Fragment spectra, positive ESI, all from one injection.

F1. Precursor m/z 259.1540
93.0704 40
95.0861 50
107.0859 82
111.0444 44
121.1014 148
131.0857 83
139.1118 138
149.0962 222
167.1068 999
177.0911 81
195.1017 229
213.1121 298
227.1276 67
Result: [M+H]+ of C13H22O5; a weak lead is dimethyl 4-oxoundecanedioate, COC(=O)CCCCCCC(=O)CCC(=O)OC or something close to it. Elutes at 490 s.
Peak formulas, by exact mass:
  93.0704 = C7H9+ (loss of C6H14O5)
  95.0861 = C7H11+ (loss of C6H12O5)
  107.0859 = C8H11+ (loss of C5H12O5)
  111.0444 = C6H7O2+ (loss of C7H16O3)
  121.1014 = C9H13+ (loss of C4H10O5)
  131.0857 = C10H11+ (loss of C3H12O5)
  139.1118 = C9H15O+ (loss of C4H8O4)
  149.0962 = C10H13O+ (loss of C3H10O4)
  167.1068 = C10H15O2+ (loss of C3H8O3)
  177.0911 = C11H13O2+ (loss of C2H10O3)
  195.1017 = C11H15O3+ (loss of C2H8O2)
  213.1121 = C11H17O4+ (loss of C2H6O)
Ranked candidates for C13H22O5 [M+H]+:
  dimethyl 4-oxoundecanedioate, COC(=O)CCCCCCC(=O)CCC(=O)OC 0.14
  none of these 0.86

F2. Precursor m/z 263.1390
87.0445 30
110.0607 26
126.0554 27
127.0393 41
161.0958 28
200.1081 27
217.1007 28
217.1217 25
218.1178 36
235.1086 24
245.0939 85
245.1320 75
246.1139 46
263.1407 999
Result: Tentative composition C14H19N2O3+. This spectrum alone may not be enough to confirm it. Elutes at 73 s.
Peak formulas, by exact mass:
  87.0445 = C4H7O2+ (loss of C10H12N2O)
  110.0607 = C6H8NO+ (loss of C8H11NO2)
  126.0554 = C6H8NO2+ (loss of C8H11NO)
  127.0393 = C6H7O3+ (loss of C8H12N2)
  161.0958 = C11H13O+ (loss of C3H6N2O2)
  200.1081 = C13H14NO+ (loss of CH5NO2)
  218.1178 = C13H16NO2+ (loss of CH3NO)
  235.1086 = C12H15N2O3+ (loss of C2H4)
  246.1139 = C14H16NO3+ (loss of NH3)
  263.1407 = C14H19N2O3+ (precursor)

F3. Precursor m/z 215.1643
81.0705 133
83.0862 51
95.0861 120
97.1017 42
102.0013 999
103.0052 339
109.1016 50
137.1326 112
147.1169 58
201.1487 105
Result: Ion C12H23O3+, likely [M+H]+ of C12H22O3; structure open. Some main peaks are unassigned, so the spectrum may be mixed. Elutes at 564 s.

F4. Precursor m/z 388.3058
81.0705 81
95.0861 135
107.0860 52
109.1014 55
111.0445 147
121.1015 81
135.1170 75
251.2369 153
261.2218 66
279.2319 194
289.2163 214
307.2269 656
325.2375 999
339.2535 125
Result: Ion C21H42NO5+, likely [M+NH4]+ of C21H38O5; structure open. Elutes at 659 s.

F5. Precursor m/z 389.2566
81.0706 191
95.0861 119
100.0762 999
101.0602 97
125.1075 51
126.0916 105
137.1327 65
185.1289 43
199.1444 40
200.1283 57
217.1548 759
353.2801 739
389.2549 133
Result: Neutral losses: HCl to 353.2801. By mass alone: 137.1327 C10H17+, 126.0916 C7H12NO+, 125.1075 C7H13N2+, 101.0602 C5H9O2+, 100.0762 C5H10NO+, 95.0861 C7H11+, 81.0706 C6H9+. No formula scored well. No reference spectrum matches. Elutes at 421 s.

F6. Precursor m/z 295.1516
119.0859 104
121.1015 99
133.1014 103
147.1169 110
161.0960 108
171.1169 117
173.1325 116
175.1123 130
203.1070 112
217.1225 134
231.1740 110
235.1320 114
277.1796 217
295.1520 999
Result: Ion C14H24NaO5+, likely [M+Na]+ of C14H24O5; structure open. Another ion of the same compound would help confirm this. Elutes at 548 s.
Peak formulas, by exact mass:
  119.0859 = C9H11+ (loss of C5H13NaO5)
  121.1015 = C9H13+ (loss of C5H11NaO5)
  133.1014 = C10H13+ (loss of C4H11NaO5)
  147.1169 = C11H15+ (loss of C3H9NaO5)
  161.0960 = C11H13O+ (loss of C3H11NaO4)
  171.1169 = C13H15+ (loss of CH9NaO5)
  173.1325 = C13H17+ (loss of CH7NaO5)
  175.1123 = C12H15O+ (loss of C2H9NaO4)
  203.1070 = C13H15O2+ (loss of CH9NaO3)
  217.1225 = C14H17O2+ (loss of H7NaO3)
  235.1320 = C12H20NaO3+ (loss of C2H4O2)
  295.1520 = C14H24NaO5+ (precursor)

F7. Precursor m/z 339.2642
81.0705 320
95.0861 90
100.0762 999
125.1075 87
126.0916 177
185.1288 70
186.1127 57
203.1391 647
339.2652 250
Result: Tentative composition C19H35N2O3+. Elutes at 359 s.
Peak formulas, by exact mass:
  81.0705 = C6H9+
  95.0861 = C7H11+
  100.0762 = C5H10NO+
  125.1075 = C7H13N2+
  126.0916 = C7H12NO+
  185.1288 = C9H17N2O2+ (loss of C10H18O)
  186.1127 = C9H16NO3+ (loss of C10H19N)
  203.1391 = C9H19N2O3+ (loss of C10H16)
  339.2652 = C19H35N2O3+ (precursor)

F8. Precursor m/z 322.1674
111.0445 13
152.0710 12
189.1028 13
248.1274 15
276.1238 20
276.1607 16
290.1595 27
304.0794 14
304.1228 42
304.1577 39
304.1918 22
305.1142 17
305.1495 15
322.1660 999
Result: Neutral losses: H2O to 304.1577. By mass alone: 111.0445 C6H7O2+. No formula scored well. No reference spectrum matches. Elutes at 38 s.

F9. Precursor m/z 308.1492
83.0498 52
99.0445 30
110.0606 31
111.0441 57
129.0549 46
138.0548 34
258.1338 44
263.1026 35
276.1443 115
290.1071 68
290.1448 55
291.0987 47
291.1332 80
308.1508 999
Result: Tentative composition C16H22NO5+. Elutes at 62 s.
Peak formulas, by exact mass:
  83.0498 = C5H7O+
  99.0445 = C5H7O2+
  110.0606 = C6H8NO+ (loss of C10H14O4)
  111.0441 = C6H7O2+ (loss of C10H15NO3)
  129.0549 = C6H9O3+ (loss of C10H13NO2)
  138.0548 = C7H8NO2+ (loss of C9H14O3)
  258.1338 = C12H20NO5+ (loss of C4H2)
  308.1508 = C16H22NO5+ (precursor)

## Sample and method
Source given for the study: environmental samples
MS platform: Q Exactive
Preparation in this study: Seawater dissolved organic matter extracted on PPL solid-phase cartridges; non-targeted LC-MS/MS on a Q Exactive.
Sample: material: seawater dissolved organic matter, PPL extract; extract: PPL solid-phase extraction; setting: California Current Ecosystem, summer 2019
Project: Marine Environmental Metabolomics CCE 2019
